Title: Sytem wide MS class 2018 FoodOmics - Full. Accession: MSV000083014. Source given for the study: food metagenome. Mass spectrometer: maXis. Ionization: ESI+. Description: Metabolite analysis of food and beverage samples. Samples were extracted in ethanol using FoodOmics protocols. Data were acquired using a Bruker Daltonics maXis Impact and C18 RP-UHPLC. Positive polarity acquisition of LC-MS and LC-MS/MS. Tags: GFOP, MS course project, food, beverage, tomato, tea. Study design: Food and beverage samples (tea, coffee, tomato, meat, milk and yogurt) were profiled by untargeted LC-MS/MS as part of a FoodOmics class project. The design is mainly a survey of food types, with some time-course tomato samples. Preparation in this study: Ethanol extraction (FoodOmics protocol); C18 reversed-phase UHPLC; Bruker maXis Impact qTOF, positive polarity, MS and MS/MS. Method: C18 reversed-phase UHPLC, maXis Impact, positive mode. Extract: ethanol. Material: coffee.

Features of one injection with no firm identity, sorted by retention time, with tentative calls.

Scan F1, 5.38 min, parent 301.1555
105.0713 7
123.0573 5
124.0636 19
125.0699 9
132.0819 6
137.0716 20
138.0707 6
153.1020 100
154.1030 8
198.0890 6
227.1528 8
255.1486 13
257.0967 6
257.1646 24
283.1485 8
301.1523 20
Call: Ion formula probably C17H21N2O3+. Confidence 0.66.
Peaks:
- 301.1523 = C17H21N2O3+ (precursor)
- 257.1646 = C16H21N2O+ (loss of CO2)
- 255.1486 = C16H19N2O+ (loss of CH2O2)
- 153.1020 = C8H13N2O+ (loss of C9H8O2)
- 137.0716 = C7H9N2O+ (loss of C10H12O2)
- 132.0819 = C9H10N+ (loss of C8H11NO3)
- 124.0636 = C6H8N2O+•

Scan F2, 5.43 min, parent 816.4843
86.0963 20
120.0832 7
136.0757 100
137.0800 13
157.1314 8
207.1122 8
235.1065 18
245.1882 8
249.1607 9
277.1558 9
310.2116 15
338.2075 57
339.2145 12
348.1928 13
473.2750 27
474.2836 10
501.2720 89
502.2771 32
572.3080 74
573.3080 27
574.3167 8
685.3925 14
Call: Ion C41H66N7O10+, likely [M+H]+ of C41H65N7O10; structure open. Confidence 0.75.
Peaks:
- 685.3925 = C35H53N6O8+ (loss of C6H13NO2)
- 573.3080 = C32H45O9+
- 572.3080 = C29H42N5O7+
- 501.2720 = C26H37N4O6+
- 474.2836 = C23H36N7O4+
- 339.2145 = C15H27N6O3+
- 338.2075 = C17H28N3O4+
- 310.2116 = C14H26N6O2+•
- 277.1558 = C15H21N2O3+
- 249.1607 = C14H21N2O2+
- 235.1065 = C10H13N5O2+•
- 207.1122 = C11H15N2O2+
- 136.0757 = C8H10NO+
- 86.0963 = C5H12N+

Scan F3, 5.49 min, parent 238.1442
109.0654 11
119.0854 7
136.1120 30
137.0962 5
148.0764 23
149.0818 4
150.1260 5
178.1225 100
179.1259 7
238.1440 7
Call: Ion C13H20NO3+, likely [M+H]+ of C13H19NO3; structure open. Confidence 0.86.
Peaks:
- 238.1440 = C13H20NO3+ (precursor)
- 178.1225 = C11H16NO+ (loss of C2H4O2)
- 148.0764 = C9H10NO+ (loss of C4H10O2)
- 137.0962 = C9H13O+ (loss of C4H7NO2)
- 136.1120 = C9H14N+ (loss of C4H6O3)
- 119.0854 = C9H11+ (loss of C4H9NO3)
- 109.0654 = C7H9O+ (loss of C6H11NO2)

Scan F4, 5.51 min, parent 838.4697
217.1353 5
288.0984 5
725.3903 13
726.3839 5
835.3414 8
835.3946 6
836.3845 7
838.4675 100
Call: Ion formula probably C41H65N7NaO10+. This scan alone may not settle the call.

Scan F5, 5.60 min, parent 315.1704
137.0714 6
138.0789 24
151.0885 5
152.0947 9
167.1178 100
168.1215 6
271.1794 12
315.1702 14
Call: Ion formula probably C18H23N2O3+. Confidence 0.59.
Peaks:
- 315.1702 = C18H23N2O3+ (precursor)
- 167.1178 = C9H15N2O+ (loss of C9H8O2)
- 138.0789 = C7H10N2O+•
- 137.0714 = C7H9N2O+ (loss of C11H14O2)

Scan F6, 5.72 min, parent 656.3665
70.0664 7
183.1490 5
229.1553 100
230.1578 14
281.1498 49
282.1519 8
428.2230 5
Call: Ion formula probably C34H50N5O8+. Confidence 0.61.
Peaks:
- 281.1498 = C14H21N2O4+
- 229.1553 = C11H21N2O3+
- 183.1490 = C10H19N2O+

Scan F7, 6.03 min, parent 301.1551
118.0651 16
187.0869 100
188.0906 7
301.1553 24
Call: Ion C17H21N2O3+, likely [M+H]+ of C17H20N2O3; structure open. Confidence 0.74.
Peaks:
- 301.1553 = C17H21N2O3+ (precursor)
- 187.0869 = C11H11N2O+ (loss of C6H10O2)
- 118.0651 = C8H8N+ (loss of C9H13NO3)

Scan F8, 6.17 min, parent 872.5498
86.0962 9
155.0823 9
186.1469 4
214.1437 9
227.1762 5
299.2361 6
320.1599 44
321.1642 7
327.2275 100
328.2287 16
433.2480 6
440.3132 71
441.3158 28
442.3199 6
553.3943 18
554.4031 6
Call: Ion C45H74N7O10+, likely [M+H]+ of C45H73N7O10; structure open. Class: Carboxylic acids and derivatives. Confidence 0.80.
Peaks:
- 433.2480 = C27H33N2O3+
- 327.2275 = C17H31N2O4+
- 320.1599 = C16H22N3O4+
- 227.1762 = C12H23N2O2+
- 214.1437 = C11H20NO3+
- 155.0823 = C7H11N2O2+
- 86.0962 = C5H12N+

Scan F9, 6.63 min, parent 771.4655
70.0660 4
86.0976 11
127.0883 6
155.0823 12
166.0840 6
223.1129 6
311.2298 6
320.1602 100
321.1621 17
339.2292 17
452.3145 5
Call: Ion formula probably C40H63N6O9+. Confidence 0.60.
Peaks:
- 320.1602 = C16H22N3O4+
- 311.2298 = C12H31N4O5+
- 223.1129 = C16H15O+
- 155.0823 = C7H11N2O2+
- 70.0660 = C4H8N+

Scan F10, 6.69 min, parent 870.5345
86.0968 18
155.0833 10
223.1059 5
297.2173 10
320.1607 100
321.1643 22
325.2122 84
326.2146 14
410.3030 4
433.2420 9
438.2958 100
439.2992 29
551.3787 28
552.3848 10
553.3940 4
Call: Ion formula probably C45H72N7O10+. Confidence 0.64.
Peaks:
- 438.2958 = C23H40N3O5+
- 433.2420 = C17H33N6O7+
- 325.2122 = C17H29N2O4+
- 320.1607 = C16H22N3O4+
- 297.2173 = C16H29N2O3+
- 86.0968 = C5H12N+

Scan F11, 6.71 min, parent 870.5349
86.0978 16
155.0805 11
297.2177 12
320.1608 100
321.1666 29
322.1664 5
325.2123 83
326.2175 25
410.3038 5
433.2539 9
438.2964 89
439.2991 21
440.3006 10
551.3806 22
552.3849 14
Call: Ion formula probably C45H72N7O10+. Confidence 0.64.
Peaks:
- 438.2964 = C23H40N3O5+
- 410.3038 = C23H36N7+
- 325.2123 = C17H29N2O4+
- 320.1608 = C16H22N3O4+
- 297.2177 = C16H29N2O3+
- 155.0805 = C5H9N5O+•

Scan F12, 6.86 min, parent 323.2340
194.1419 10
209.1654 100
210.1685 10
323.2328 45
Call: Ion formula probably C18H31N2O3+. Confidence 0.64.
Peaks:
- 323.2328 = C18H31N2O3+ (precursor)
- 209.1654 = C12H21N2O+ (loss of C6H10O2)
- 194.1419 = C11H18N2O+•

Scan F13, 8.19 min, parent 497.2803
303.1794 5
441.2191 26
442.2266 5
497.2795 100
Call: The ion is C28H43NaO4P+. This ion alone may not settle the call.

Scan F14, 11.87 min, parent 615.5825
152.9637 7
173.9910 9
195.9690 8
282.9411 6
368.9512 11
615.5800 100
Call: Likely inorganic or metal-containing ion. Confidence 0.80.

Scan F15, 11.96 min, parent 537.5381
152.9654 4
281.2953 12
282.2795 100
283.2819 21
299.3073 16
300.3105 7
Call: [M+H]+ of C34H68N2O2; a weak lead is N-[2-(hexadecanoylamino)ethyl]hexadecanamide, CCCCCCCCCCCCCCCC(=O)NCCNC(=O)CCCCCCCCCCCCCCC or something close to it. Class: Fatty Acyls. Confidence 0.68.
Structure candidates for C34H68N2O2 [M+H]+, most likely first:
- N-[2-(hexadecanoylamino)ethyl]hexadecanamide, CCCCCCCCCCCCCCCC(=O)NCCNC(=O)CCCCCCCCCCCCCCC (68%)
- something else (32%)
Peaks:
- 282.2795 = C18H36NO+
- 281.2953 = C18H37N2+

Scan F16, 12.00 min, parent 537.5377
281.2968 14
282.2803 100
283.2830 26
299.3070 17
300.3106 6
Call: [M+H]+ of C34H68N2O2; a weak lead is N-[2-(hexadecanoylamino)ethyl]hexadecanamide, CCCCCCCCCCCCCCCC(=O)NCCNC(=O)CCCCCCCCCCCCCCC or something close to it. Class: Fatty Acyls. Confidence 0.68.
Structure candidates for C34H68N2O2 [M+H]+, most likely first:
- N-[2-(hexadecanoylamino)ethyl]hexadecanamide, CCCCCCCCCCCCCCCC(=O)NCCNC(=O)CCCCCCCCCCCCCCC (68%)
- something else (32%)
Peaks:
- 299.3070 = C18H39N2O+
- 282.2803 = C18H36NO+
